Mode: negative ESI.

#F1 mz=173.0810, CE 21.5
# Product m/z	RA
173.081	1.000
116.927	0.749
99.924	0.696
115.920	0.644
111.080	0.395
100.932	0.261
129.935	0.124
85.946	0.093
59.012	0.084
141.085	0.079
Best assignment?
Reads as inorganic or metal-containing ion. Estimated probability 0.80. tR 111 s.

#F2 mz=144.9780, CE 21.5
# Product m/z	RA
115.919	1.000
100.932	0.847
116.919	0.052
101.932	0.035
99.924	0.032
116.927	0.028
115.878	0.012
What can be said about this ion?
Reads as inorganic or metal-containing ion. Estimated probability 0.80. The spectrum may be mixed. tR 110 s.

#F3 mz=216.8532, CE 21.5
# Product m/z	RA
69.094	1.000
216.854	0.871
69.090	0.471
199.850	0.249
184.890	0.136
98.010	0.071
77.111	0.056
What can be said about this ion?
Reads as inorganic or metal-containing ion. A better scan would help confirm this. Estimated probability 0.78. tR 110 s.

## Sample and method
Sample origin: Solanum lycopersicum
Acquired on: Thermo Q Exactive Plus Orbitrap
This injection: method: C30 reversed phase, negative mode; treatment: hypoxia (48 h waterlogging); extract: isopropanol/chloroform/methanol lipid extraction; strain: Moneymaker; material: roots
Project: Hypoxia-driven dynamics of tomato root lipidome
